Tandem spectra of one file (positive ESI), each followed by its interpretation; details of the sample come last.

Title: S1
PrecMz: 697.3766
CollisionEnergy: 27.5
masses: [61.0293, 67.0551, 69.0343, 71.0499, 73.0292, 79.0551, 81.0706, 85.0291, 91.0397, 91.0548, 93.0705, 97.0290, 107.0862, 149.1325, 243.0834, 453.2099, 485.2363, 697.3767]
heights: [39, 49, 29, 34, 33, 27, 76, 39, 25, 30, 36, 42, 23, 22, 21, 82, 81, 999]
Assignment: Ion formula probably C34H58NaO13+.
Peak formulas, by exact mass: m/z 61.0293 C2H5O2+; m/z 67.0551 C5H7+; m/z 69.0343 C4H5O+; m/z 71.0499 C4H7O+; m/z 73.0292 C3H5O2+; m/z 79.0551 C6H7+; m/z 81.0706 C6H9+; m/z 85.0291 C4H5O2+; m/z 91.0397 C3H7O3+; m/z 91.0548 C7H7+; m/z 93.0705 C7H9+; m/z 97.0290 C5H5O2+; m/z 107.0862 C8H11+; m/z 149.1325 C11H17+; m/z 243.0834 C9H16NaO6+; m/z 453.2099 C21H34NaO9+; m/z 485.2363 C22H38NaO10+; m/z 697.3767 C34H58NaO13+ (precursor)

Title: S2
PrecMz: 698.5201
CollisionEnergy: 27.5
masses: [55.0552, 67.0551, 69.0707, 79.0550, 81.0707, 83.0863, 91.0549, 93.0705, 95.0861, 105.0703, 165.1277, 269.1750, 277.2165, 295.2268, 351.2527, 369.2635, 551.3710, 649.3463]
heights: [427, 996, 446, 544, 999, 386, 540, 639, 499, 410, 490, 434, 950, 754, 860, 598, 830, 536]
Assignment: Ion formula probably C39H72NO9+.
Peak formulas, by exact mass: m/z 55.0552 C4H7+; m/z 67.0551 C5H7+; m/z 69.0707 C5H9+; m/z 79.0550 C6H7+; m/z 81.0707 C6H9+; m/z 83.0863 C6H11+; m/z 91.0549 C7H7+; m/z 93.0705 C7H9+; m/z 95.0861 C7H11+; m/z 105.0703 C8H9+; m/z 165.1277 C11H17O+; m/z 269.1750 C15H25O4+; m/z 277.2165 C18H29O2+; m/z 295.2268 C18H31O3+; m/z 351.2527 C21H35O4+; m/z 369.2635 C21H37O5+

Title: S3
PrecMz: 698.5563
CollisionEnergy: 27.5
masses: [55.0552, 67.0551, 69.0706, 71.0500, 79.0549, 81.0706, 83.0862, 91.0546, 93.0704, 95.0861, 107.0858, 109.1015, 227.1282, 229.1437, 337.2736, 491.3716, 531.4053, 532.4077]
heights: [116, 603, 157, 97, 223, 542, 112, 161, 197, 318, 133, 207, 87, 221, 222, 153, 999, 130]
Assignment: Fragments with one fitting formula: 109.1015 C8H13+, 107.0858 C8H11+, 95.0861 C7H11+, 93.0704 C7H9+, 91.0546 C7H7+. Possible markers: 91.0546 (benzyl or tropylium).

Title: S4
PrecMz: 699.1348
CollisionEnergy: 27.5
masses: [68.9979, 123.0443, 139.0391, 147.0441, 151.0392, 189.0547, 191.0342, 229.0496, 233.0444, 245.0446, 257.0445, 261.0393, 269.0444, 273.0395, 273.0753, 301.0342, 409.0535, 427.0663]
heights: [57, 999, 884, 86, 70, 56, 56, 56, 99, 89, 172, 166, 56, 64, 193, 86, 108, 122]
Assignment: Candidate ion formulas, none certain: C36H27O15+ (score 0.85, explains 92%). The first would be C36H26O15 as [M+H]+. Assuming C36H27O15+: assigned ions: 427.0663 C21H15O10+, 301.0342 C15H9O7+, 273.0753 C15H13O5+, 273.0395 C14H9O6+, 269.0444 C15H9O5+, 261.0393 C13H9O6+, 257.0445 C14H9O5+, 245.0446 C13H9O5+, 233.0444 C12H9O5+, 229.0496 C13H9O4+, 191.0342 C10H7O4+, 189.0547 C11H9O3+, 151.0392 C8H7O3+, 147.0441 C9H7O2+, 139.0391 C7H7O3+, 123.0443 C7H7O2+, 68.9979 C3HO2+.

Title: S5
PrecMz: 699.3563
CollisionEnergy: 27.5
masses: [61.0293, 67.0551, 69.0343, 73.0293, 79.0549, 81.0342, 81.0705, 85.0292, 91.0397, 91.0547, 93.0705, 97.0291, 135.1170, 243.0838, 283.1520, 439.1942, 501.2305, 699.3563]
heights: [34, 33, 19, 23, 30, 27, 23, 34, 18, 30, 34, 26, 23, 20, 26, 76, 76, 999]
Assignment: Ion formula probably C33H56NaO14+.
Peak formulas, by exact mass: m/z 61.0293 C2H5O2+; m/z 67.0551 C5H7+; m/z 69.0343 C4H5O+; m/z 73.0293 C3H5O2+; m/z 79.0549 C6H7+; m/z 81.0342 C5H5O+; m/z 81.0705 C6H9+; m/z 85.0292 C4H5O2+; m/z 91.0397 C3H7O3+; m/z 91.0547 C7H7+; m/z 93.0705 C7H9+; m/z 97.0291 C5H5O2+; m/z 135.1170 C10H15+; m/z 243.0838 C9H16NaO6+; m/z 283.1520 C13H24NaO5+; m/z 439.1942 C20H32NaO9+; m/z 501.2305 C22H38NaO11+; m/z 699.3563 C33H56NaO14+ (precursor)

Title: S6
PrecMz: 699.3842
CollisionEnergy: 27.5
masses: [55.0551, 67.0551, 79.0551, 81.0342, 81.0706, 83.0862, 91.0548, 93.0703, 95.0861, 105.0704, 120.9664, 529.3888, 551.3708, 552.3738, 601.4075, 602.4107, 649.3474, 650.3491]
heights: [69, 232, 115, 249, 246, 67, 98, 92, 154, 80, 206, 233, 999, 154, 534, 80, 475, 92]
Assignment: Precursor loses H3PO4 to 601.4075. Fragments with one fitting formula: 105.0704 C8H9+, 95.0861 C7H11+, 93.0703 C7H9+, 91.0548 C7H7+, 83.0862 C6H11+.

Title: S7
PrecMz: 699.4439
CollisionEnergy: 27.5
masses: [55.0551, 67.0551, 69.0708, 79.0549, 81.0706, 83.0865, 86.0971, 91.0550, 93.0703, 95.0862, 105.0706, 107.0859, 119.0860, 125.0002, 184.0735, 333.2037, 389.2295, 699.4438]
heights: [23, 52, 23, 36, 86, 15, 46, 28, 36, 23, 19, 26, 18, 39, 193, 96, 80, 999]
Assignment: Fragments with one fitting formula: 119.0860 C9H11+, 107.0859 C8H11+, 93.0703 C7H9+.

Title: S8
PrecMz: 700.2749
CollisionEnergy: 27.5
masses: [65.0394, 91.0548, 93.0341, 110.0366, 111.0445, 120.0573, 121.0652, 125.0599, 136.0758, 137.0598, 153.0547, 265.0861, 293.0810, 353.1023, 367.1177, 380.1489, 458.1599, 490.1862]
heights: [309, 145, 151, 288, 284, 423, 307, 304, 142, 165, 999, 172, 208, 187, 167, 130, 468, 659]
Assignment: Candidate ion formulas, none certain: C39H42NO11+ (score 0.26, explains 95%). Fragments with one fitting formula: 153.0547 C8H9O3+, 137.0598 C8H9O2+, 136.0758 C8H10NO+, 125.0599 C7H9O2+, 121.0652 C8H9O+, 111.0445 C6H7O2+, 93.0341 C6H5O+, 91.0548 C7H7+.

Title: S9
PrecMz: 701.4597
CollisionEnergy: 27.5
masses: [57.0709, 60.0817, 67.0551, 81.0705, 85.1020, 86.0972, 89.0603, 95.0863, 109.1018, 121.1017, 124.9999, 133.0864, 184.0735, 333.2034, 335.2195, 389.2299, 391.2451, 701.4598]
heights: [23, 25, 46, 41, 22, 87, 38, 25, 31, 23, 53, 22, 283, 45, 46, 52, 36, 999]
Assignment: Fragments with one fitting formula: 133.0864 C6H13O3+, 121.1017 C9H13+, 109.1018 C8H13+, 89.0603 C4H9O2+.

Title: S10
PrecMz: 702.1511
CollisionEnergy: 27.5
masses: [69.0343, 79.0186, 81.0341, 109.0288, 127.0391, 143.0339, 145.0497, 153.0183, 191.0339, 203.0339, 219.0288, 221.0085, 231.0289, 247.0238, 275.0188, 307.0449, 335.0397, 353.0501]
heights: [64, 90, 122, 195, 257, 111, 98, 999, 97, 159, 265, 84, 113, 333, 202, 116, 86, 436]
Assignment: Ion C28H32NO20+, likely [M+NH4]+ of C28H28O20; structure open.
Peak formulas, by exact mass: m/z 69.0343 C4H5O+; m/z 79.0186 C5H3O+; m/z 81.0341 C5H5O+; m/z 109.0288 C6H5O2+; m/z 127.0391 C6H7O3+; m/z 143.0339 C6H7O4+; m/z 145.0497 C6H9O4+; m/z 153.0183 C7H5O4+; m/z 191.0339 C10H7O4+; m/z 203.0339 C11H7O4+; m/z 219.0288 C11H7O5+; m/z 231.0289 C12H7O5+; m/z 247.0238 C12H7O6+; m/z 275.0188 C13H7O7+; m/z 307.0449 C14H11O8+; m/z 335.0397 C15H11O9+; m/z 353.0501 C15H13O10+
Structure candidates for C28H28O20 [M+NH4]+, most likely first: COC(=O)C1OC(=O)c2cc(O)c(O)c(O)c2C1C(CC(=O)OCC1OC(OC(=O)c2cc(O)c(O)c(O)c2)C(O)C(O)C1O)C(=O)O 0.34; COC(=O)C1OC(=O)c2cc(O)c(O)c(O)c2C1C(CC(=O)O)C(=O)OC1C(CO)OC(OC(=O)c2cc(O)c(O)c(O)c2)C(O)C1O 0.07; COC(=O)C1OC(=O)c2cc(O)c(O)c(O)c2C1C(CC(=O)O)C(=O)OCC1OC(OC(=O)c2cc(O)c(O)c(O)c2)C(O)C(O)C1O (in silico) 0.03; none of these 0.56

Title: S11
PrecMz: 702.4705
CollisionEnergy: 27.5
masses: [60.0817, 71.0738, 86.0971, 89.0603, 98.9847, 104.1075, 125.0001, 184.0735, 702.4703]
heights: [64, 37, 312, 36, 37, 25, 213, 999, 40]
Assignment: Ion formula probably C37H69NO9P+.
Peak formulas, by exact mass: m/z 60.0817 C3H10N+; m/z 86.0971 C5H12N+; m/z 125.0001 C2H6O4P+; m/z 184.0735 C5H15NO4P+; m/z 702.4703 C37H69NO9P+ (precursor)

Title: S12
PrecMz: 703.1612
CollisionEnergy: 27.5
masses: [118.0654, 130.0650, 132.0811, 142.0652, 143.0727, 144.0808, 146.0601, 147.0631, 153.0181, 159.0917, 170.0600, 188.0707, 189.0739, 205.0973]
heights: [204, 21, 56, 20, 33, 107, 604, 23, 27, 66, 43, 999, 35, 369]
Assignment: Fragments with one fitting formula: 159.0917 C10H11N2+, 144.0808 C10H10N+, 132.0811 C9H10N+, 118.0654 C8H8N+.

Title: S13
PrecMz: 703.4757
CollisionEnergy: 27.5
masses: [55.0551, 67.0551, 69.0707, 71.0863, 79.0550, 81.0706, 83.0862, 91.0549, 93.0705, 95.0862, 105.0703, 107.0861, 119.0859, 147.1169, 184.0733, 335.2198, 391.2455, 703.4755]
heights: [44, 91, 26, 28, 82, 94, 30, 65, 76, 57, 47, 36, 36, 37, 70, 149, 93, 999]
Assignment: Fragments with one fitting formula: 147.1169 C11H15+, 119.0859 C9H11+, 107.0861 C8H11+, 105.0703 C8H9+, 93.0705 C7H9+, 91.0549 C7H7+, 83.0862 C6H11+. Possible markers: 91.0549 (benzyl or tropylium).

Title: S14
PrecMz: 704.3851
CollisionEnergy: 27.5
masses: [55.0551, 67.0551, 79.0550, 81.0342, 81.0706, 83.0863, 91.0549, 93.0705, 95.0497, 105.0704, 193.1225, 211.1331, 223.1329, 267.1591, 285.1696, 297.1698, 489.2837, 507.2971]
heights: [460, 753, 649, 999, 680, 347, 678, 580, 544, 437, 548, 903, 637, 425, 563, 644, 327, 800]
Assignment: Ion C34H58NO14+, likely [M+NH4]+ of C34H54O14; structure open.
Peak formulas, by exact mass: m/z 55.0551 C4H7+; m/z 67.0551 C5H7+; m/z 79.0550 C6H7+; m/z 81.0342 C5H5O+; m/z 81.0706 C6H9+; m/z 83.0863 C6H11+; m/z 91.0549 C7H7+; m/z 93.0705 C7H9+; m/z 95.0497 C6H7O+; m/z 105.0704 C8H9+; m/z 193.1225 C12H17O2+; m/z 211.1331 C12H19O3+; m/z 223.1329 C13H19O3+; m/z 267.1591 C15H23O4+; m/z 285.1696 C15H25O5+; m/z 297.1698 C16H25O5+; m/z 507.2971 C28H43O8+

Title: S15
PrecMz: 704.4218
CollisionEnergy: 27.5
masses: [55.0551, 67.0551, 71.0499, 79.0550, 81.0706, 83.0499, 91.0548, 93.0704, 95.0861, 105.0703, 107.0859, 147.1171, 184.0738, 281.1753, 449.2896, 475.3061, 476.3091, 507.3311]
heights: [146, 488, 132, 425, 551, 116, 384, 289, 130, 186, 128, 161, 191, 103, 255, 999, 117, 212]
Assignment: Ion formula C35H62NO13+; adduct and structure open.
Peak formulas, by exact mass: m/z 55.0551 C4H7+; m/z 67.0551 C5H7+; m/z 71.0499 C4H7O+; m/z 79.0550 C6H7+; m/z 81.0706 C6H9+; m/z 83.0499 C5H7O+; m/z 91.0548 C7H7+; m/z 93.0704 C7H9+; m/z 95.0861 C7H11+; m/z 105.0703 C8H9+; m/z 107.0859 C8H11+; m/z 147.1171 C11H15+; m/z 184.0738 C9H12O4+•; m/z 281.1753 C16H25O4+; m/z 449.2896 C26H41O6+; m/z 507.3311 C29H47O7+

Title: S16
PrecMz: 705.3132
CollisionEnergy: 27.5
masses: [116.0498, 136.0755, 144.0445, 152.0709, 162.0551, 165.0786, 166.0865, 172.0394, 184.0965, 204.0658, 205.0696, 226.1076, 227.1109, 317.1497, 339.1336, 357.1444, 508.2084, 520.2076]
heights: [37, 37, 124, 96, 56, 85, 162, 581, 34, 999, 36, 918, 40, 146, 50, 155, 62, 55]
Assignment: Candidate ion formulas, none certain: C38H49N4O5S2+ (score 0.27, explains 100%). Fragments with one fitting formula: 166.0865 C9H12NO2+, 152.0709 C8H10NO2+.

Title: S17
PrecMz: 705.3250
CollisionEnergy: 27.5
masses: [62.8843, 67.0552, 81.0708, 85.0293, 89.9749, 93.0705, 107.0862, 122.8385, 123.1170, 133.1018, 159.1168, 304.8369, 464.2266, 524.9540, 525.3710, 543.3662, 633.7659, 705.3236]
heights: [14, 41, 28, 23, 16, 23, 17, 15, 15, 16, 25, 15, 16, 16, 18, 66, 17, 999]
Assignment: Fragments with one fitting formula: 159.1168 C12H15+, 133.1018 C10H13+, 123.1170 C9H15+, 107.0862 C8H11+, 93.0705 C7H9+.

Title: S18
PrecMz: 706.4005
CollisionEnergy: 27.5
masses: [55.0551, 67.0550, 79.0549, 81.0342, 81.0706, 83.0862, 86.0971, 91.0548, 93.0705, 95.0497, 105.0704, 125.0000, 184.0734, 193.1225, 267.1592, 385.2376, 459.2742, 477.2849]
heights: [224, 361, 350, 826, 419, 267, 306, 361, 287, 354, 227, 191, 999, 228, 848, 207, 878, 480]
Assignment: Candidate ion formulas, none certain: C38H62NO7P2+ (score 0.11, explains 77%). Fragments with one fitting formula: 105.0704 C8H9+, 95.0497 C6H7O+, 93.0705 C7H9+, 91.0548 C7H7+. Possible markers: 91.0548 (benzyl or tropylium).

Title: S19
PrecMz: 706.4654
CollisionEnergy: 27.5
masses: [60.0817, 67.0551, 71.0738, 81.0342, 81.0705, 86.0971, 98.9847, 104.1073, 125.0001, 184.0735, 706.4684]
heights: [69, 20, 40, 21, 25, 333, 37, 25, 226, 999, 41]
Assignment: Ion formula C36H69NO10P+; adduct and structure open.
Peak formulas, by exact mass: m/z 60.0817 C3H10N+; m/z 86.0971 C5H12N+; m/z 125.0001 C2H6O4P+; m/z 184.0735 C5H15NO4P+; m/z 706.4684 C36H69NO10P+ (precursor)

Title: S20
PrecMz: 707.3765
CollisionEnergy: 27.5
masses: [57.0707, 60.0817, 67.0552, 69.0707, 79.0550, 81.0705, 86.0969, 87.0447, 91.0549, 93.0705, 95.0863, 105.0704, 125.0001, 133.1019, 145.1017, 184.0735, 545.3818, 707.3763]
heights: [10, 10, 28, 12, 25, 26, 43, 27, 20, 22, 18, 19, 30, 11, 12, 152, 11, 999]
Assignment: Fragments with one fitting formula: 145.1017 C11H13+, 105.0704 C8H9+, 93.0705 C7H9+, 87.0447 C4H7O2+, 86.0969 C5H12N+, 81.0705 C6H9+.

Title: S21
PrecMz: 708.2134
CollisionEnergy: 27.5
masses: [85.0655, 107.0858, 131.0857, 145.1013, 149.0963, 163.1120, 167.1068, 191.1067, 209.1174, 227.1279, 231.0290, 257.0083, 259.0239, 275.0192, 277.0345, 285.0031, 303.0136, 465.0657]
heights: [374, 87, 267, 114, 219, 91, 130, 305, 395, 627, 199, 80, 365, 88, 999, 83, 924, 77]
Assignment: Candidate ion formulas, none certain: C32H38NO17+ (score 0.81, explains 88%). The first would be C32H34O17 as [M+NH4]+. Assuming C32H38NO17+: fragment formulas: 465.0657 C20H17O13+, 277.0345 C13H9O7+, 275.0192 C13H7O7+, 259.0239 C13H7O6+, 231.0290 C12H7O5+, 227.1279 C12H19O4+, 209.1174 C12H17O3+, 191.1067 C12H15O2+, 167.1068 C10H15O2+, 163.1120 C11H15O+, 149.0963 C10H13O+, 145.1013 C11H13+, 131.0857 C10H11+, 107.0858 C8H11+, 85.0655 C5H9O+.

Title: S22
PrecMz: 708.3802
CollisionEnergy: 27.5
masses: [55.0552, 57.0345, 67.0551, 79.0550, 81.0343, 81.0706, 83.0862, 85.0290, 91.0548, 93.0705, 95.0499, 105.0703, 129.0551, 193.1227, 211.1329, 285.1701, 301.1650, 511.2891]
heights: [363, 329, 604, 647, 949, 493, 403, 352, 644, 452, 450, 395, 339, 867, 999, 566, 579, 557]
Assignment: Ion C33H58NO15+, likely [M+NH4]+ of C33H54O15; structure open.
Peak formulas, by exact mass: m/z 55.0552 C4H7+; m/z 57.0345 C3H5O+; m/z 67.0551 C5H7+; m/z 79.0550 C6H7+; m/z 81.0343 C5H5O+; m/z 81.0706 C6H9+; m/z 83.0862 C6H11+; m/z 85.0290 C4H5O2+; m/z 91.0548 C7H7+; m/z 93.0705 C7H9+; m/z 95.0499 C6H7O+; m/z 105.0703 C8H9+; m/z 129.0551 C6H9O3+; m/z 193.1227 C12H17O2+; m/z 211.1329 C12H19O3+; m/z 285.1701 C15H25O5+; m/z 301.1650 C15H25O6+

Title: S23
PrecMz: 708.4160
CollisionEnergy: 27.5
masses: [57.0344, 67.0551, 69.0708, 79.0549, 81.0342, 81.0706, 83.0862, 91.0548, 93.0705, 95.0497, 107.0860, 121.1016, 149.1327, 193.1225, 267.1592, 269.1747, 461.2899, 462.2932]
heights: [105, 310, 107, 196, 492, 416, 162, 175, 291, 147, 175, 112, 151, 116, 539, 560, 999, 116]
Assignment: Ion formula probably C34H62NO14+.
Peak formulas, by exact mass: m/z 57.0344 C3H5O+; m/z 67.0551 C5H7+; m/z 69.0708 C5H9+; m/z 79.0549 C6H7+; m/z 81.0342 C5H5O+; m/z 81.0706 C6H9+; m/z 83.0862 C6H11+; m/z 91.0548 C7H7+; m/z 93.0705 C7H9+; m/z 95.0497 C6H7O+; m/z 107.0860 C8H11+; m/z 121.1016 C9H13+; m/z 149.1327 C11H17+; m/z 193.1225 C12H17O2+; m/z 267.1592 C15H23O4+; m/z 269.1747 C15H25O4+

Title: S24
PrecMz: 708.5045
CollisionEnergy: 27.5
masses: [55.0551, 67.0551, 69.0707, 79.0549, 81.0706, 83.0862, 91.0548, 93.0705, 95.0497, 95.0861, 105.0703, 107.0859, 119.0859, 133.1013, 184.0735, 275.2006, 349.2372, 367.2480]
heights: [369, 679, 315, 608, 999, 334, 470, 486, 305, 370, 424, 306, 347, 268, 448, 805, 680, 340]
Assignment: Fragments with one fitting formula: 133.1013 C10H13+, 119.0859 C9H11+, 107.0859 C8H11+, 105.0703 C8H9+, 95.0861 C7H11+, 95.0497 C6H7O+, 93.0705 C7H9+, 91.0548 C7H7+. Possible markers: 91.0548 (benzyl or tropylium).

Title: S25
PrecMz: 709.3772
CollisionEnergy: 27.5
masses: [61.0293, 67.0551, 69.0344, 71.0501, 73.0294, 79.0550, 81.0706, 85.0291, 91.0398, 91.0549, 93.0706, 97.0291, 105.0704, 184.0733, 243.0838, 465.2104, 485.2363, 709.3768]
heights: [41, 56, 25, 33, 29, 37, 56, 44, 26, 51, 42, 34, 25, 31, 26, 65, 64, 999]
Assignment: Fragments with one fitting formula: 105.0704 C8H9+, 97.0291 C5H5O2+.

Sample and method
Species named by the depositors: Persicaria chinensis
Acquired on: Q Exactive
Title: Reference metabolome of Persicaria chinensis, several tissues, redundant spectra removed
